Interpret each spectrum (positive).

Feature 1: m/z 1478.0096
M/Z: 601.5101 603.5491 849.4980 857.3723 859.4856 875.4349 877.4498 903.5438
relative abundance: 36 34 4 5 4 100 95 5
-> Ion formula probably C81H148NaO17P2+. This scan alone may not settle the call. Much of the strong signal is not assigned to this ion. Elutes at 25.7 min.

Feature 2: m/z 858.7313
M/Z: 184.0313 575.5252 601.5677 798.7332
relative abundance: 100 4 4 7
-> Likely the lipid PC O-42:1 (C50H100NO7P, [M+H]+). This scan alone may not settle the call. Elutes at 25.8 min.

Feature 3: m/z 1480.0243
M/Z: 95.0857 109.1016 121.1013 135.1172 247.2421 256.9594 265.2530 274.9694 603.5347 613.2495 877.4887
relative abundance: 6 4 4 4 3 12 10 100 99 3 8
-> C81H150NaO17P2+; most likely C81H150O17P2 as [M+Na]+. No structure assigned. Likely class: Glycerophospholipids. Elutes at 26.0 min.
Assigned peaks: m/z 274.9694 C3H10NaO9P2+; m/z 265.2530 C18H33O+; m/z 256.9594 C3H8NaO8P2+; m/z 135.1172 C10H15+; m/z 121.1013 C9H13+; m/z 109.1016 C8H13+; m/z 95.0857 C7H11+

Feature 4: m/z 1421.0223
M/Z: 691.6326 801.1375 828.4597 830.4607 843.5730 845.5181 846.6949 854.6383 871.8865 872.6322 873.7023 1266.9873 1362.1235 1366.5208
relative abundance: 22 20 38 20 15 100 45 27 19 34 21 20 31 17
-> Ion formula probably C77H148NO17P2+. Much of the strong signal is not assigned to this ion. Elutes at 25.6 min.

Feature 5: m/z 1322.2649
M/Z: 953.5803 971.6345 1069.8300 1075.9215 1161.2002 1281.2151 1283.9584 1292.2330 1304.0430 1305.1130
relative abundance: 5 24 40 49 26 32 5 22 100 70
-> Ion formula C84H166N2NaO6+; adduct and structure open. Another ion of the same compound would help confirm this. Elutes at 25.5 min.

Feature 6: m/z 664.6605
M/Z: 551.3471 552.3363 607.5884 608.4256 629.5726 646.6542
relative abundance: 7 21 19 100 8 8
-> Ion formula C43H86NO3+; adduct and structure open. This scan alone may not settle the call. Much of the strong signal is not assigned to this ion. Elutes at 25.9 min.

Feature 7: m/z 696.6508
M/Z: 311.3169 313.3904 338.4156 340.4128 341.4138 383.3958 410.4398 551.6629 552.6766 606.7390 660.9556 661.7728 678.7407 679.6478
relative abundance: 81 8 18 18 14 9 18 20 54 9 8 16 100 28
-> Ion formula probably C43H86NO5+. Much of the strong signal is not assigned to this ion. Elutes at 25.9 min.

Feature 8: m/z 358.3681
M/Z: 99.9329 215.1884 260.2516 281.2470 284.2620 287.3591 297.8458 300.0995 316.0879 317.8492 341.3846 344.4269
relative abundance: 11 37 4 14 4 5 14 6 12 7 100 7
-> Ion formula probably C22H48NO2+. Elutes at 25.5 min.

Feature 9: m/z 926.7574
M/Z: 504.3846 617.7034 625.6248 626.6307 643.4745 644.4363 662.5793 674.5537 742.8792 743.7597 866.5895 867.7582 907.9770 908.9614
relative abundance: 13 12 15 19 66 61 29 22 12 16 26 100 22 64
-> Ion formula probably C54H105NO8P+. Another ion of the same compound would help confirm this. Elutes at 26.0 min.

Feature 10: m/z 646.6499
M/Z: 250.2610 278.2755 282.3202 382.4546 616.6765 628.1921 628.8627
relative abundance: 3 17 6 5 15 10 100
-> Ion formula C43H84NO2+; adduct and structure open. This scan alone may not settle the call. Much of the strong signal is not assigned to this ion. Elutes at 25.8 min.

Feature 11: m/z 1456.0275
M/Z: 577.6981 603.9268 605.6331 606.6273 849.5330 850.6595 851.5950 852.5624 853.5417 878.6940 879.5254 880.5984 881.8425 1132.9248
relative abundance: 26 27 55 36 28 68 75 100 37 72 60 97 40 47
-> Ion formula probably C81H149O17P2+. Another ion of the same compound would help confirm this. Much of the strong signal is not assigned to this ion. Elutes at 25.7 min.

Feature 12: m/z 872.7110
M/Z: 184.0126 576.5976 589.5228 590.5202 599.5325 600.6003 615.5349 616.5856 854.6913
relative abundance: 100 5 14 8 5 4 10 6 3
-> C50H99NO8P+; most likely C50H98NO8P as [M+H]+. No structure assigned. This scan alone may not settle the call. Elutes at 25.4 min.

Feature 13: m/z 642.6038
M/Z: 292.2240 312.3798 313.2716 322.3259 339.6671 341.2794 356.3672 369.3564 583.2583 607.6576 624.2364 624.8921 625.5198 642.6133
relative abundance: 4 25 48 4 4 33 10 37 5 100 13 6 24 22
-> Ion formula probably C39H80NO5+. Much of the strong signal is not assigned to this ion. Elutes at 25.3 min.

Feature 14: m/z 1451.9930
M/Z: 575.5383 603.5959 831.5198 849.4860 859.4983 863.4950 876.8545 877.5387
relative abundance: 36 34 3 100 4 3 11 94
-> Ion formula probably C79H146NaO17P2+. This scan alone may not settle the call. Much of the strong signal is not assigned to this ion. Elutes at 25.5 min.

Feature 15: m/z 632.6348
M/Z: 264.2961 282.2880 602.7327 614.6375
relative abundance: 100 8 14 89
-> Ion formula C42H82NO2+; adduct and structure open. This scan alone may not settle the call. Much of the strong signal is not assigned to this ion. Elutes at 25.6 min.

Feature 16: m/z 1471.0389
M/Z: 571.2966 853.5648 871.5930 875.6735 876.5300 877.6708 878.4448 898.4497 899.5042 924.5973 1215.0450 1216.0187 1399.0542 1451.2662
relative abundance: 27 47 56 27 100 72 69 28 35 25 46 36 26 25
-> Ion formula probably C81H150NO17P2+. Much of the strong signal is not assigned to this ion. Elutes at 25.3 min.

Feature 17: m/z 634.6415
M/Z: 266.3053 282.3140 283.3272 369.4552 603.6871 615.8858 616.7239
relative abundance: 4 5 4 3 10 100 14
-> Reads as inorganic or metal-containing ion. Elutes at 25.5 min.

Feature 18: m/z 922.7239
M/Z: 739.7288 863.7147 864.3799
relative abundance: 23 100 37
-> Likely the lipid PC 44:1 (C52H102NO8P, [M+Na]+). Another ion of the same compound would help confirm this. Elutes at 25.9 min.
Assigned peaks: m/z 863.7147 C52H98NO6P+•; m/z 739.7288 C49H96NaO2+

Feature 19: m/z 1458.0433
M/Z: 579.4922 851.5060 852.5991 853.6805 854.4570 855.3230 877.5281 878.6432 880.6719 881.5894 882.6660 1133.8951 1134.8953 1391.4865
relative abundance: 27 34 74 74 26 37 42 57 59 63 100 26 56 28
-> Ion formula probably C81H151O17P2+. Another ion of the same compound would help confirm this. Much of the strong signal is not assigned to this ion. Elutes at 26.0 min.

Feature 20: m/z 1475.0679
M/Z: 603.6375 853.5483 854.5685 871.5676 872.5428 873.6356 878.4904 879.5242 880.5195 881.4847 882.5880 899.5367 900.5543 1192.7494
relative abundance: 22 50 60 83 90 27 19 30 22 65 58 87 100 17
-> Ion formula probably C81H154NO17P2+. This scan alone may not settle the call. Much of the strong signal is not assigned to this ion. Elutes at 26.0 min.

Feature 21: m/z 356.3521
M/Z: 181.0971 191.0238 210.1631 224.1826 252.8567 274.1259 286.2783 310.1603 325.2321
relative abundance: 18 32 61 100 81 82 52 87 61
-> Ion formula probably C22H46NO2+. Much of the strong signal is not assigned to this ion. Elutes at 26.0 min.

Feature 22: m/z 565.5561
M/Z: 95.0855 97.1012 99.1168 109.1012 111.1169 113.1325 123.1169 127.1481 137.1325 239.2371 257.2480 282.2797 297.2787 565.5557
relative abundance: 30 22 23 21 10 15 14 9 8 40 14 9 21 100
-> Tentative formulas, best first: C37H73O3+ 0.88. Top candidate: [M+H]+ of C37H72O3. Under C37H73O3+: fragment formulas: 297.2787 C19H37O2+, 257.2480 C16H33O2+, 239.2371 C16H31O+, 137.1325 C10H17+, 127.1481 C9H19+, 123.1169 C9H15+, 113.1325 C8H17+, 111.1169 C8H15+, 109.1012 C8H13+, 99.1168 C7H15+, 97.1012 C7H13+, 95.0855 C7H11+. Elutes at 25.2 min.

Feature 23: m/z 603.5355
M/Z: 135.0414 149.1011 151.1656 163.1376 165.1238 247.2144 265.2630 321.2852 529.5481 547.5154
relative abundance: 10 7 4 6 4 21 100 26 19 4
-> Ion formula C39H71O4+; adduct and structure open. This scan alone may not settle the call. Much of the strong signal is not assigned to this ion. Elutes at 26.0 min.

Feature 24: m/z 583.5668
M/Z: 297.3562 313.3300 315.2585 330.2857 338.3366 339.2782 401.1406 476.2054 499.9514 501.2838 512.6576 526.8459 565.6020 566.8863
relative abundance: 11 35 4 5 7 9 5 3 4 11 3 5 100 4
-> Ion formula C37H75O4+; adduct and structure open. This scan alone may not settle the call. Much of the strong signal is not assigned to this ion. Elutes at 25.3 min.

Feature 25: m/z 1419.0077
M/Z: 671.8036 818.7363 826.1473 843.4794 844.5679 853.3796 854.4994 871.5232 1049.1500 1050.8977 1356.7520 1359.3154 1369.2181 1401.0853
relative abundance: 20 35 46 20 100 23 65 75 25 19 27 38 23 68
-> Ion formula probably C77H146NO17P2+. Much of the strong signal is not assigned to this ion. Elutes at 25.4 min.

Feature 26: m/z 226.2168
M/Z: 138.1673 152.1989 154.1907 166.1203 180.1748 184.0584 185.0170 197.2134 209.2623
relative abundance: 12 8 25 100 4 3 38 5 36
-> Ion formula probably C14H28NO+. This scan alone may not settle the call. Much of the strong signal is not assigned to this ion. Elutes at 25.9 min.

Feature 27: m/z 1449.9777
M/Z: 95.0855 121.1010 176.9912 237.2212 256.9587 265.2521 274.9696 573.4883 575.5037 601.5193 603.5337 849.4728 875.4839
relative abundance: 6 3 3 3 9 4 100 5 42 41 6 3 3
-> Ion formula probably C79H144NaO17P2+. Elutes at 25.2 min.
Assigned peaks: m/z 274.9696 C3H10NaO9P2+; m/z 265.2521 C18H33O+; m/z 256.9587 C3H8NaO8P2+; m/z 95.0855 C7H11+

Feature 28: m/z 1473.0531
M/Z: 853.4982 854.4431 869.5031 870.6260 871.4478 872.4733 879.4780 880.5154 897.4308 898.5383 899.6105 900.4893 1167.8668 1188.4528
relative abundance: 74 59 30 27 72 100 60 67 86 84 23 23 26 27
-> Ion formula probably C81H152NO17P2+. Much of the strong signal is not assigned to this ion. Elutes at 25.8 min.

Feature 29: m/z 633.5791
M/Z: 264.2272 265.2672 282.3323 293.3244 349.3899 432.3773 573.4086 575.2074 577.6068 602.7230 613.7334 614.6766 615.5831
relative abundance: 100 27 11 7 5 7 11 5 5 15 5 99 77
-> Ion formula probably C39H78NaO4+. Another ion of the same compound would help confirm this. Elutes at 26.1 min.

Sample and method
Source: Homo sapiens
Instrument: LTQ Orbitrap Velos
Material: cells
Time: 48 h
Strain: HEK293T
Project: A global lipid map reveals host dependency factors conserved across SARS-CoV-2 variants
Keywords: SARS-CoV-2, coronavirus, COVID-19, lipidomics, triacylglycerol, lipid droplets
